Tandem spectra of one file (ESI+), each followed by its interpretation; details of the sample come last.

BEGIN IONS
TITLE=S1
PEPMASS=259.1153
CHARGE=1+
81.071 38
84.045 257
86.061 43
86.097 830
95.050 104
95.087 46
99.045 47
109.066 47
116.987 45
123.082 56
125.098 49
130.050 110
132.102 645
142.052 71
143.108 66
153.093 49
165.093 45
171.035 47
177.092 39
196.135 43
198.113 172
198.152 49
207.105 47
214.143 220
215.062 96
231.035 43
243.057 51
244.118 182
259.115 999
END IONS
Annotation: Fragments with one fitting formula: 95.050 C6H7O+, 86.097 C5H12N+, 84.045 C4H6NO+. Eluted at 1.2 min.

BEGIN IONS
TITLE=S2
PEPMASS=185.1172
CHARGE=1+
79.055 180 C6H7+
81.070 342 C6H9+
83.050 208 C5H7O+
84.960 132
85.065 556 C5H9O+
93.070 225 C7H9+
95.049 161 C6H7O+
95.086 327 C7H11+
97.065 294 C6H9O+
99.081 130 C6H11O+
105.070 137 C8H9+
105.935 133
107.086 935 C8H11+
109.065 657 C7H9O+
111.045 135 C6H7O2+
111.081 360 C7H11O+
121.065 272 C8H9O+
123.081 423 C8H11O+
123.945 145
125.060 527 C7H9O2+
125.096 999 C8H13O+
127.075 137 C7H11O2+
128.107 512
128.951 122
131.086 130 C10H11+
139.076 151 C8H11O2+
141.091 240 C8H13O2+
149.060 138
149.096 190 C10H13O+
151.075 358 C9H11O2+
153.055 302
163.940 201
167.070 203
167.107 414 C10H15O2+
169.086 218 C9H13O3+
181.951 142
END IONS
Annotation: C10H17O3+; most likely C10H16O3 as [M+H]+. No structure assigned. (p = 0.89). Eluted at 1.2 min.
Ranked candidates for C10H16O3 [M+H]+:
  3-isopropenyl-6-oxoheptanoic acid, C=C(C)C(CCC(C)=O)CC(=O)O 0.14
  something else 0.86

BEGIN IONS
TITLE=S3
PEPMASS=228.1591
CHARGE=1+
81.071 94 C6H9+
85.030 56
85.065 99 C5H9O+
86.097 569 C5H12N+
93.071 50
95.050 89 C6H7O+
95.087 76
97.066 63
99.044 109 C5H7O2+
100.112 117 C6H14N+
107.087 76
109.065 142 C7H9O+
111.045 55
114.092 375 C6H12NO+
115.096 70
116.071 999 C5H10NO2+
118.087 50 C5H12NO2+
121.102 95 C9H13+
123.081 645 C8H11O+
124.085 80
125.060 101 C7H9O2+
141.104 69
147.082 56
149.098 54
151.039 403
151.075 139 C9H11O2+
165.091 452 C10H13O2+
167.070 111
167.109 116
169.088 56
183.103 54
183.116 51
193.089 59
211.110 60
212.095 72
212.130 49
END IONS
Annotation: C12H22NO3+; most likely C12H21NO3 as [M+H]+. No structure assigned. (p = 0.74). Eluted at 1.2 min.

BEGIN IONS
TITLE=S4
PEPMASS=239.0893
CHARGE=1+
84.961 89
85.030 76
89.060 999 C4H9O2+
91.056 90
95.050 157 C6H7O+
95.086 127 C7H11+
97.066 83
99.045 194 C5H7O2+
105.034 143 C7H5O+
105.071 73
107.087 97
109.065 150 C7H9O+
111.082 95
123.081 161 C8H11O+
133.086 480 C6H13O3+
135.082 100
137.023 120 C7H5O3+
137.061 73
147.082 89
151.077 101
153.093 99
163.077 192
175.078 115
177.093 100
179.070 195 C10H11O3+
179.108 73
181.050 112
181.089 110
193.086 133
194.946 86
195.123 505
203.073 100
217.963 84
221.084 182
223.136 89
239.089 476 C10H16NaO5+ precursor
END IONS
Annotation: C10H16NaO5+; most likely C10H16O5 as [M+Na]+. No structure assigned. A better scan would help confirm this. (p = 0.87). Eluted at 1.3 min.

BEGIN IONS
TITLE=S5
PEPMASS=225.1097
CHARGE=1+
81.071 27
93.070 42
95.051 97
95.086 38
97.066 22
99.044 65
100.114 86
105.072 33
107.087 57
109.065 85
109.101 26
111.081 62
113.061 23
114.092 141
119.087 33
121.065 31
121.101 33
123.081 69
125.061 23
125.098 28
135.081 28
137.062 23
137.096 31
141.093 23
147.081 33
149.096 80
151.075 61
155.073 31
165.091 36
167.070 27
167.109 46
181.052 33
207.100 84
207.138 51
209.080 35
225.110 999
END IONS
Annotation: Tentative composition C10H18NaO4+. A better scan would help confirm this. Eluted at 1.3 min.

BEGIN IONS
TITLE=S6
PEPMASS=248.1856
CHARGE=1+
81.071 49
84.961 57
85.065 604 C5H9O+
93.071 60
95.050 99
95.087 115
97.066 64
99.045 340 C5H7O2+
107.086 237 C8H11+
109.066 207
111.081 387 C7H11O+
113.061 46
121.066 47
121.103 195
123.082 116
124.088 137
125.098 158
131.086 61 C10H11+
135.082 42
136.075 117
137.061 59
139.113 145
141.056 65
149.096 203 C10H13O+
153.093 156
155.108 47 C9H15O2+
161.098 283
165.093 47
167.107 999 C10H15O2+
168.112 64
185.117 496 C10H17O3+
192.913 53
195.105 291
213.115 96
227.024 44
248.189 65
END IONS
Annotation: C12H26NO4+; most likely C12H22O4 as [M+NH4]+. No structure assigned. (p = 0.83). Eluted at 1.3 min.

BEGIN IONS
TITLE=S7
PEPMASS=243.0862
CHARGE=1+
81.070 152 C6H9+
95.050 291 C6H7O+
95.087 65
99.045 87 C5H7O2+
102.092 763
107.087 70
109.065 165 C7H9O+
123.044 224 C7H7O2+
123.082 78
123.117 260
133.028 91 C8H5O2+
137.061 190
140.047 630 C7H8O3+•
149.096 169
151.076 106 C9H11O2+
153.091 99 C9H13O2+
155.070 999 C8H11O3+
156.074 95
165.055 186 C9H9O3+
179.073 142
180.044 131
181.049 703 C9H9O4+
182.056 70
193.050 284 C10H9O4+
193.139 102
195.065 119 C10H11O4+
197.081 102 C10H13O4+
199.064 105
202.110 67
207.066 249 C11H11O4+
207.139 75
215.059 191
217.075 93
225.079 186
233.073 66
243.090 154
END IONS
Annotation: Tentatively 2,3-dihydroxy-1-(4-hydroxy-3,5-dimethoxyphenyl)propan-1-one, COc1cc(C(=O)C(O)CO)cc(OC)c1O (C11H14O6, [M+H]+). (p = 0.59). Eluted at 1.3 min.
Ranked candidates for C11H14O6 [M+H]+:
  2,3-dihydroxy-1-(4-hydroxy-3,5-dimethoxyphenyl)propan-1-one, COc1cc(C(=O)C(O)CO)cc(OC)c1O 0.59
  methyl 2-hydroxy-2-(4-hydroxy-3,5-dimethoxyphenyl)acetate, COC(=O)C(O)c1cc(OC)c(O)c(OC)c1 0.03
  something else 0.38

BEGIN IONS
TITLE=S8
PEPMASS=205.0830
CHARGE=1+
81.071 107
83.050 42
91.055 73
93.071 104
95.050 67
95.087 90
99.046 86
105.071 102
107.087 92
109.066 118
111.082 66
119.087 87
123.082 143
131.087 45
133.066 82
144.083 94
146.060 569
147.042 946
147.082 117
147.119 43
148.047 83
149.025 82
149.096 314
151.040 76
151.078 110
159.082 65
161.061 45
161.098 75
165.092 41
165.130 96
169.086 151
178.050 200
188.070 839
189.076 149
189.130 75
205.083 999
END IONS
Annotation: Tentative composition C10H14NaO3+. A better scan would help confirm this. Eluted at 1.3 min.

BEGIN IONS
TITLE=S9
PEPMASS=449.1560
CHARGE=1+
84.045 125 C4H6NO+
123.044 117 C7H7O2+
130.050 690 C5H8NO3+
139.041 74
147.045 45
147.076 999 C5H11N2O3+
148.081 50
151.039 362 C8H7O3+
165.056 45
181.052 78
303.086 597 C16H15O6+
304.090 90
END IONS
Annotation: C21H25N2O9+; most likely C21H24N2O9 as [M+H]+. No structure assigned. (p = 0.88). Eluted at 1.3 min.
Ranked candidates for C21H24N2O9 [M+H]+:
  NC(=O)CCC(NCc1c(O)cc(O)c2c1OC(c1ccc(O)c(O)c1)C(O)C2)C(=O)O (in silico) 0.15
  something else 0.85

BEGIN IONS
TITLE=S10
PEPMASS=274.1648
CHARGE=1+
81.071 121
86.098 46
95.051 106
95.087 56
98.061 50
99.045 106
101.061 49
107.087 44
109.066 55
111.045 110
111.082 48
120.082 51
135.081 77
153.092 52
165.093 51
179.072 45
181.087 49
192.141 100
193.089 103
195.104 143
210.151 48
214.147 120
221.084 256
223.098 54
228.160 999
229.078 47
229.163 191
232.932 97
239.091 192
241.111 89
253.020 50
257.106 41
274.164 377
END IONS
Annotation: The ion is C13H24NO5+. A better scan would help confirm this. Eluted at 1.4 min.

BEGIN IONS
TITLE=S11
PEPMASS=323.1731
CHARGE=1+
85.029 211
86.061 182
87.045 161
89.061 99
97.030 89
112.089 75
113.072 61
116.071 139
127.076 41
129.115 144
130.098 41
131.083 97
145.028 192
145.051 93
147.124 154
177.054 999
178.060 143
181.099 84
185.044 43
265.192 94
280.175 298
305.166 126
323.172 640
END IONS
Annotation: Fragments with one fitting formula: 147.124 C5H15N4O+, 116.071 C5H10NO2+, 86.061 C4H8NO+, 85.029 C4H5O2+. Eluted at 1.4 min.

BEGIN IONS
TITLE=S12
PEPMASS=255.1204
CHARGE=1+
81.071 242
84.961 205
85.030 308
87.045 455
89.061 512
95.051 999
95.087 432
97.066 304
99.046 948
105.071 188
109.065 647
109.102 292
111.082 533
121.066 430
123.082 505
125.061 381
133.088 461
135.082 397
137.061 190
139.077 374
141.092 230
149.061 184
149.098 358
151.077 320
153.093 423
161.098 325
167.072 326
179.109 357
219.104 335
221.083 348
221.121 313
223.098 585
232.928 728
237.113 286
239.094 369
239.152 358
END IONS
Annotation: Fragments with one fitting formula: 81.071 C6H9+. Eluted at 1.4 min.

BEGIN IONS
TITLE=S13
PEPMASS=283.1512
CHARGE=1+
85.066 16
89.060 170 C4H9O2+
95.050 9 C6H7O+
99.046 22
109.066 12
123.081 9 C8H11O+
133.086 115 C6H13O3+
139.076 7 C8H11O2+
147.082 7
165.092 10 C10H13O2+
177.114 15
183.103 15
202.107 35
207.103 7
215.062 12
225.077 15
225.114 28
239.062 16
239.149 50
257.069 31
265.113 7
265.141 53 C13H22NaO4+
266.149 19
283.151 999 C13H24NaO5+ precursor
END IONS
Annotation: C13H24NaO5+; most likely C13H24O5 as [M+Na]+. No structure assigned. A better scan would help confirm this. (p = 0.71). Eluted at 1.4 min.

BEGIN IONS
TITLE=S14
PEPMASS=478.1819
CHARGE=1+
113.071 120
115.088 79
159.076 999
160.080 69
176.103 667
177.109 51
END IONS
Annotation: Fragments with one fitting formula: 159.076 C6H11N2O3+, 113.071 C5H9N2O+. Eluted at 1.4 min.

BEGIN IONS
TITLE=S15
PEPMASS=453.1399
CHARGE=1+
85.029 100 C4H5O2+
123.044 541 C7H7O2+
124.049 40
127.040 42
139.039 999 C7H7O3+
140.044 96
147.046 105
151.041 50
165.057 203
207.068 54
213.126 54
273.077 63 C15H13O5+
291.086 204 C15H15O6+
292.094 41
END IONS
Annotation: [M+H]+ of C21H24O11; a weak lead is Catechin 7-O-glucopyranoside, OCC1OC(Oc2cc(O)c3c(c2)OC(c2ccc(O)c(O)c2)C(O)C3)C(O)C(O)C1O or something close to it. (p = 0.50). Eluted at 1.5 min.
Ranked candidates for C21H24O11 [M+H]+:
  Catechin 7-O-glucopyranoside, OCC1OC(Oc2cc(O)c3c(c2)OC(c2ccc(O)c(O)c2)C(O)C3)C(O)C(O)C1O 0.50
  Catechin-5-O-glucoside, OCC1OC(Oc2cc(O)cc3c2CC(O)C(c2ccc(O)c(O)c2)O3)C(O)C(O)C1O 0.17
  Catechin 4'-O-glucopyranoside, OCC1OC(Oc2ccc(C3Oc4cc(O)cc(O)c4CC3O)cc2O)C(O)C(O)C1O 0.07
  Catechin 3'-glucoside, OCC1OC(Oc2cc(C3Oc4cc(O)cc(O)c4CC3O)ccc2O)C(O)C(O)C1O 0.05
  something else 0.21

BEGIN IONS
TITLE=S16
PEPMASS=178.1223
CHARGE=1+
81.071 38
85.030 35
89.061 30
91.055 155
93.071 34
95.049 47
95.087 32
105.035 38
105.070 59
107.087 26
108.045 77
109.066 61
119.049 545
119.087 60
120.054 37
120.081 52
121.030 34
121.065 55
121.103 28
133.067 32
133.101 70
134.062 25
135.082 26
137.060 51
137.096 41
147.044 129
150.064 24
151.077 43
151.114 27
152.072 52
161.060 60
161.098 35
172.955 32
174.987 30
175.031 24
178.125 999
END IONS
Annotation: Tentative formulas, best first: C11H16NO+, score 0.52. Top candidate: [M+H]+ of C11H15NO. If C11H16NO+: fragments: 137.096 C9H13O+, 133.101 C10H13+, 121.065 C8H9O+, 120.081 C8H10N+, 119.049 C8H7O+, 108.045 C6H6NO+, 105.070 C8H9+, 95.049 C6H7O+, 91.055 C7H7+. Neutral losses: CH3NO to 133.101, C3H9N to 119.049. Eluted at 1.5 min.

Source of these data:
Source given for the study: environmental samples
MS platform: Q-Exactive
Preparation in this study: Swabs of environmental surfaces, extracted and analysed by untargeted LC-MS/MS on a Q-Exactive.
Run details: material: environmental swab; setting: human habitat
Data set: MS Human Habitat Group 2
